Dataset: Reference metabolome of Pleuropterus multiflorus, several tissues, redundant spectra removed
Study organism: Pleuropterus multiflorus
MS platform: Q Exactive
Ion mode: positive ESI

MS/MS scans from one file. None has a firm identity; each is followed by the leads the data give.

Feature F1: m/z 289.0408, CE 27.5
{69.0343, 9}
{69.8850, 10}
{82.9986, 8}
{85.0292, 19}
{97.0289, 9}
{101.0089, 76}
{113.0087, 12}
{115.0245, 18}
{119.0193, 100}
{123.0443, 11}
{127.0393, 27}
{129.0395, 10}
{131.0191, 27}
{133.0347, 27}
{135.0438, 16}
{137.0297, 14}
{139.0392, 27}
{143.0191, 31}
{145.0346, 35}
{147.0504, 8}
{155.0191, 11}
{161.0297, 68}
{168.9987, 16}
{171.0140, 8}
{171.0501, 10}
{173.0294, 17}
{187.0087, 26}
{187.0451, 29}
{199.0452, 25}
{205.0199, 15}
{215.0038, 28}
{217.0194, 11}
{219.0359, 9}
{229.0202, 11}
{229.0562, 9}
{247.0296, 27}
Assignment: Losses from the precursor: C2H2O to 247.0296, C2H4O2 to 229.0202, C6H8O6 to 113.0087. Fragments with one fitting formula: 85.0292 C4H5O2+, 69.0343 C4H5O+. No formula scored well. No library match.

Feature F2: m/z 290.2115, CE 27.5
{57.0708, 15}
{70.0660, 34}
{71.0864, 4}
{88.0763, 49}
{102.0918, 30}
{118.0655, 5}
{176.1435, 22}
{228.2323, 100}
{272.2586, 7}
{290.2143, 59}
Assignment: Ion C18H28NO2+, likely [M+H]+ of C18H27NO2; structure open. (p = 0.72).
Peak assignments: 57.0708 C4H9+; 70.0660 C4H8N+; 71.0864 C5H11+; 88.0763 C4H10NO+; 102.0918 C5H12NO+; 118.0655 C8H8N+; 176.1435 C12H18N+; 290.2143 precursor

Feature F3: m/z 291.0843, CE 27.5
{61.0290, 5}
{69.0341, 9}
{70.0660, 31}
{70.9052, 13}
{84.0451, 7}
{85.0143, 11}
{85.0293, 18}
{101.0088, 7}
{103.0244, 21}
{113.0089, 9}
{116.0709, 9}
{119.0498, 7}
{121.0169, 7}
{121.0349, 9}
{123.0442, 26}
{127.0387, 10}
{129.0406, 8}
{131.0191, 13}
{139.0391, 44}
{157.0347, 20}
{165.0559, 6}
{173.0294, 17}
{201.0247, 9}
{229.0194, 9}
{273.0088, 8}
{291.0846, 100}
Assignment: Fragments with one fitting formula: 139.0391 C7H7O3+, 123.0442 C7H7O2+, 116.0709 C5H10NO2+, 85.0293 C4H5O2+, 84.0451 C4H6NO+, 69.0341 C4H5O+, 61.0290 C2H5O2+. No formula scored well. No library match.

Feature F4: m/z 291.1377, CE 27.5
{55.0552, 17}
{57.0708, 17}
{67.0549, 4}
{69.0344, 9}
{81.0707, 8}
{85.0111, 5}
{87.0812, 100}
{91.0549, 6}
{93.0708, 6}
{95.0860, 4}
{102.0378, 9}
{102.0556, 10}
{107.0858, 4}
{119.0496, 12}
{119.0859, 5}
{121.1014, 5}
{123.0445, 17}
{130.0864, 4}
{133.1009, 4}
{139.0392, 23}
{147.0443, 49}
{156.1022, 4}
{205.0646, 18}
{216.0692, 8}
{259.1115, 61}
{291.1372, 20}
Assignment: Tentative composition C12H23N2O4S+. (p = 0.78).
Peak assignments: 55.0552 C4H7+; 57.0708 C4H9+; 67.0549 C5H7+; 69.0344 C4H5O+; 81.0707 C6H9+; 85.0111 C4H5S+; 87.0812 C5H11O+; 91.0549 C7H7+; 93.0708 C7H9+; 95.0860 C7H11+; 102.0378 C4H8NS+; 102.0556 C4H8NO2+; 107.0858 C8H11+; 119.0496 C8H7O+; 119.0859 C9H11+; 121.1014 C9H13+; 123.0445 C7H7O2+; 130.0864 C6H12NO2+; 133.1009 C10H13+; 139.0392 C7H7O3+; 147.0443 C9H7O2+; 156.1022 C8H14NO2+; 205.0646 C7H13N2O3S+ (loss of C5H10O); 216.0692 C9H14NO3S+ (loss of C3H9NO); 259.1115 C11H19N2O3S+ (loss of CH4O); 291.1372 precursor

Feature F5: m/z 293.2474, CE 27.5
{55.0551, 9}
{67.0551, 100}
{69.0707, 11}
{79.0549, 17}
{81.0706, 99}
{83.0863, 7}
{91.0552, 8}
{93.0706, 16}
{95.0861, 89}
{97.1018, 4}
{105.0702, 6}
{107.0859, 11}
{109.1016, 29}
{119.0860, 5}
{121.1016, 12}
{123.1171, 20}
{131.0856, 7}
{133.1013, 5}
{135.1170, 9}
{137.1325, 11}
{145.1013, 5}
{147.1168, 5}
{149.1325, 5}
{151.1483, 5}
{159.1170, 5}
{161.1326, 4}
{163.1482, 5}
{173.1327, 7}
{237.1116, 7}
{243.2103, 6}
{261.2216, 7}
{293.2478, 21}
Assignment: A weak lead: FA 18:3 methyl ester, C19H32O2, [M+H]+. (p = 0.59).
Peak assignments: 55.0551 C4H7+; 67.0551 C5H7+; 69.0707 C5H9+; 79.0549 C6H7+; 81.0706 C6H9+; 83.0863 C6H11+; 91.0552 C7H7+; 93.0706 C7H9+; 95.0861 C7H11+; 97.1018 C7H13+; 105.0702 C8H9+; 107.0859 C8H11+; 109.1016 C8H13+; 119.0860 C9H11+; 121.1016 C9H13+; 123.1171 C9H15+; 131.0856 C10H11+; 133.1013 C10H13+; 135.1170 C10H15+; 137.1325 C10H17+; 145.1013 C11H13+; 147.1168 C11H15+; 149.1325 C11H17+; 151.1483 C11H19+; 159.1170 C12H15+; 161.1326 C12H17+; 163.1482 C12H19+; 243.2103 C18H27+ (loss of CH6O2); 261.2216 C18H29O+ (loss of CH4O); 293.2478 precursor

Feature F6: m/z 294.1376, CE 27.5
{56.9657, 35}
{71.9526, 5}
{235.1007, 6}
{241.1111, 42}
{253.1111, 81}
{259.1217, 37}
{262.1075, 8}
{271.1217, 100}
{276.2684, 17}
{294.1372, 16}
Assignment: Reads as metal adduct ion. (p = 0.64)

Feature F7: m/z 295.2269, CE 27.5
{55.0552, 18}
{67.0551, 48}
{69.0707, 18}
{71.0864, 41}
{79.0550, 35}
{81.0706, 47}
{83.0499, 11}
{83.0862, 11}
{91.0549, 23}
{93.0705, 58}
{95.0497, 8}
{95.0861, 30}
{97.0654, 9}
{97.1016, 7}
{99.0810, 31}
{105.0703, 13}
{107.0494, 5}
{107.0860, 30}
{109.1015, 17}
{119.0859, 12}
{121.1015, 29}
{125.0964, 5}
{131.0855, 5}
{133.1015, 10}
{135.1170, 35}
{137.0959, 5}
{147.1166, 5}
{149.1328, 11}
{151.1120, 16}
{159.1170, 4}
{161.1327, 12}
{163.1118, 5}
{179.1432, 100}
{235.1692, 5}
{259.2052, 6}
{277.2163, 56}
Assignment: A weak lead: FA 18:3;O, C18H30O3, [M+H]+. (p = 0.54).
Peak assignments: 55.0552 C4H7+; 67.0551 C5H7+; 69.0707 C5H9+; 71.0864 C5H11+; 79.0550 C6H7+; 81.0706 C6H9+; 83.0499 C5H7O+; 83.0862 C6H11+; 91.0549 C7H7+; 93.0705 C7H9+; 95.0497 C6H7O+; 95.0861 C7H11+; 97.0654 C6H9O+; 97.1016 C7H13+; 99.0810 C6H11O+; 105.0703 C8H9+; 107.0494 C7H7O+; 107.0860 C8H11+; 109.1015 C8H13+; 119.0859 C9H11+; 121.1015 C9H13+; 125.0964 C8H13O+; 131.0855 C10H11+; 133.1015 C10H13+; 135.1170 C10H15+; 137.0959 C9H13O+; 147.1166 C11H15+; 149.1328 C11H17+; 151.1120 C10H15O+; 159.1170 C12H15+; 161.1327 C12H17+; 163.1118 C11H15O+; 179.1432 C12H19O+; 235.1692 C15H23O2+ (loss of C3H8O); 259.2052 C18H27O+ (loss of 2 H2O); 277.2163 C18H29O2+ (loss of H2O)

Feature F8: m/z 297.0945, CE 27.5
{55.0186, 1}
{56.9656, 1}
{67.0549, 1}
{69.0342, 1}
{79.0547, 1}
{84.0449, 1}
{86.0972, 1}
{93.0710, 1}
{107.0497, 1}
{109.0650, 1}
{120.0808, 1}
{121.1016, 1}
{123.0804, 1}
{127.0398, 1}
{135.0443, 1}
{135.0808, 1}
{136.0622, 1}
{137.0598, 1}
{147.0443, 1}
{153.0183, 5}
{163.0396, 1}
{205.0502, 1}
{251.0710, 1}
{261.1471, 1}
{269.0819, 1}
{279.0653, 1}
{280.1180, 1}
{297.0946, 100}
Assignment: Fragments with one fitting formula: 136.0622 C5H6N5+, 135.0808 C9H11O+, 127.0398 C6H7O3+, 123.0804 C8H11O+, 120.0808 C8H10N+, 109.0650 C7H9O+, 107.0497 C7H7O+, 86.0972 C5H12N+, 84.0449 C4H6NO+, 79.0547 C6H7+, 69.0342 C4H5O+, 67.0549 C5H7+, 55.0186 C3H3O+. Formula candidates: C10H13N6O5+ (76% of fragment height). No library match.

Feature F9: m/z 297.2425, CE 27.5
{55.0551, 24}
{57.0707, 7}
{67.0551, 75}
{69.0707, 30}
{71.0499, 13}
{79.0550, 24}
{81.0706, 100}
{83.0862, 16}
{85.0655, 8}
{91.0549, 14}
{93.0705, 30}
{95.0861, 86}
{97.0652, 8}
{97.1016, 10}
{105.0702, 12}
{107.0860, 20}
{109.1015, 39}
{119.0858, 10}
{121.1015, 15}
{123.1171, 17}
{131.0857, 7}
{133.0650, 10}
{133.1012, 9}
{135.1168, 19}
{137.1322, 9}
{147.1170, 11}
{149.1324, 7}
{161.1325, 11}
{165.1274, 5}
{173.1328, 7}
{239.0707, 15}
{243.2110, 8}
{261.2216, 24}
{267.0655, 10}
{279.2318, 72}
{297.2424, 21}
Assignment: A weak lead: FA 18:1;O2, C18H34O4, [M+H-H2O]+. (p = 0.55).
Peak assignments: 55.0551 C4H7+; 57.0707 C4H9+; 67.0551 C5H7+; 69.0707 C5H9+; 71.0499 C4H7O+; 79.0550 C6H7+; 81.0706 C6H9+; 83.0862 C6H11+; 85.0655 C5H9O+; 91.0549 C7H7+; 93.0705 C7H9+; 95.0861 C7H11+; 97.0652 C6H9O+; 97.1016 C7H13+; 105.0702 C8H9+; 107.0860 C8H11+; 109.1015 C8H13+; 119.0858 C9H11+; 121.1015 C9H13+; 123.1171 C9H15+; 131.0857 C10H11+; 133.0650 C9H9O+; 133.1012 C10H13+; 135.1168 C10H15+; 137.1322 C10H17+; 147.1170 C11H15+; 149.1324 C11H17+; 161.1325 C12H17+; 165.1274 C11H17O+; 243.2110 C18H27+ (loss of 3 H2O); 261.2216 C18H29O+ (loss of 2 H2O); 279.2318 C18H31O2+ (loss of H2O); 297.2424 precursor

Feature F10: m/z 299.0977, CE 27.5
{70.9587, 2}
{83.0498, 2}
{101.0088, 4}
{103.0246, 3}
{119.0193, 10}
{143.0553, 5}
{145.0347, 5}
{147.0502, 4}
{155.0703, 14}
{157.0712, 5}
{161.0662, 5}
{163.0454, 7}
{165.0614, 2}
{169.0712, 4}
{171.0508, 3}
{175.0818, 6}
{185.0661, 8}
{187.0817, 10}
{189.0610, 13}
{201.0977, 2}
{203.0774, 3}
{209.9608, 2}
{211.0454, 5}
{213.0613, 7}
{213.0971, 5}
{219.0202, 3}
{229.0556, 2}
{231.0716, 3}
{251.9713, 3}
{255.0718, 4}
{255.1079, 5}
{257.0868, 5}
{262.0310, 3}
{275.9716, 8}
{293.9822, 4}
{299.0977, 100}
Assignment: Losses from the precursor: C2H2O to 257.0868, CO2 to 255.1079, C3H2O3 to 213.0971. Fragments with one fitting formula: 83.0498 C5H7O+. No formula scored well. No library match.

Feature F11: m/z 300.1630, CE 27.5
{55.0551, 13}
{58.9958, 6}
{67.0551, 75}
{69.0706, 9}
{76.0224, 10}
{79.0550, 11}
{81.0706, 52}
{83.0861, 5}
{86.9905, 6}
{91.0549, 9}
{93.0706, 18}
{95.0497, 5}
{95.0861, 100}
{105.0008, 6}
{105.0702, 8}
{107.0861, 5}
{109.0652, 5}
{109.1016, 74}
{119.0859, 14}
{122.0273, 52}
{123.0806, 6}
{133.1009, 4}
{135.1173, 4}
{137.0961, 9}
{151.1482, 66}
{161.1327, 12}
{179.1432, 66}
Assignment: Ion C15H26NO3S+, likely [M+H]+ of C15H25NO3S; structure open. (p = 0.86).
Peak assignments: 55.0551 C4H7+; 58.9958 C2H3S+; 67.0551 C5H7+; 69.0706 C5H9+; 76.0224 C2H6NS+; 79.0550 C6H7+; 81.0706 C6H9+; 83.0861 C6H11+; 86.9905 C3H3OS+; 91.0549 C7H7+; 93.0706 C7H9+; 95.0497 C6H7O+; 95.0861 C7H11+; 105.0008 C3H5O2S+; 105.0702 C8H9+; 107.0861 C8H11+; 109.0652 C7H9O+; 109.1016 C8H13+; 119.0859 C9H11+; 122.0273 C3H8NO2S+; 123.0806 C8H11O+; 133.1009 C10H13+; 135.1173 C10H15+; 137.0961 C9H13O+; 151.1482 C11H19+; 161.1327 C12H17+; 179.1432 C12H19O+

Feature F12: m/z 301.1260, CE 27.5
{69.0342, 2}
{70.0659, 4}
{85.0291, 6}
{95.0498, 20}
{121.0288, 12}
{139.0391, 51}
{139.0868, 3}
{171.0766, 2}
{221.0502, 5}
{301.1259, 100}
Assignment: Fragments with one fitting formula: 139.0868 C7H11N2O+, 95.0498 C6H7O+, 85.0291 C4H5O2+, 70.0659 C4H8N+. Formula candidates: C12H22NaO7+ (61% of fragment height). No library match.

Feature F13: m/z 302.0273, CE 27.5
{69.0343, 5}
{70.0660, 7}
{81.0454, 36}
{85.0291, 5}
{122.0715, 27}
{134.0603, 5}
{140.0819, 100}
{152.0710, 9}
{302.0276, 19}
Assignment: Fragments with one fitting formula: 122.0715 C6H8N3+, 81.0454 C4H5N2+, 69.0343 C4H5O+. No formula scored well. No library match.

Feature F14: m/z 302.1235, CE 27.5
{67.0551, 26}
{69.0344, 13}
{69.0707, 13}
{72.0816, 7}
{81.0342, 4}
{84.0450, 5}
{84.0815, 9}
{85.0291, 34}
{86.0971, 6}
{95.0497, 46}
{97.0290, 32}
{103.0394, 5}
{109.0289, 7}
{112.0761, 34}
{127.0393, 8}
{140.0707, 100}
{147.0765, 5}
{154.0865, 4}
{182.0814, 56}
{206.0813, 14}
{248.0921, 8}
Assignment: Ion C13H20NO7+, likely [M+H]+ of C13H19NO7; structure open. (p = 0.86).
Ranked candidates for C13H19NO7 [M+H]+: CCC1=C(C)C(=O)N(C2OC(CO)C(O)C(O)C2O)C1=O: 39%; other: 61%
Peak assignments: 67.0551 C5H7+; 69.0344 C4H5O+; 69.0707 C5H9+; 72.0816 C4H10N+; 81.0342 C5H5O+; 84.0450 C4H6NO+; 84.0815 C5H10N+; 85.0291 C4H5O2+; 86.0971 C5H12N+; 95.0497 C6H7O+; 97.0290 C5H5O2+; 103.0394 C4H7O3+; 109.0289 C6H5O2+; 112.0761 C6H10NO+; 127.0393 C6H7O3+; 140.0707 C7H10NO2+; 154.0865 C8H12NO2+; 182.0814 C9H12NO3+; 206.0813 C11H12NO3+ (loss of C2H8O4); 248.0921 C13H14NO4+ (loss of 3 H2O)

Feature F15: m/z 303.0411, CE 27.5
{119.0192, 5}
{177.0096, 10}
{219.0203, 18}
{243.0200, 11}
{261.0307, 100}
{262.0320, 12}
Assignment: Losses from the precursor: C2H2O to 261.0307, C2H4O2 to 243.0200. Formula candidates: C12H12N2NaO4S+ (71% of fragment height). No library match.

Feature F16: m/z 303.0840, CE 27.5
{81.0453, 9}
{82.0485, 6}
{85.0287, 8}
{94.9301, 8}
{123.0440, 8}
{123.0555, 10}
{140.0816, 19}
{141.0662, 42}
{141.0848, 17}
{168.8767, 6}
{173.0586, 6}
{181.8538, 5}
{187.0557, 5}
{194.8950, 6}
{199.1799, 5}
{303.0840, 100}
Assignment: Fragments with one fitting formula: 141.0662 C6H9N2O2+, 140.0816 C6H10N3O+, 123.0555 C6H7N2O+, 123.0440 C7H7O2+, 85.0287 C4H5O2+, 81.0453 C4H5N2+. No formula scored well. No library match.
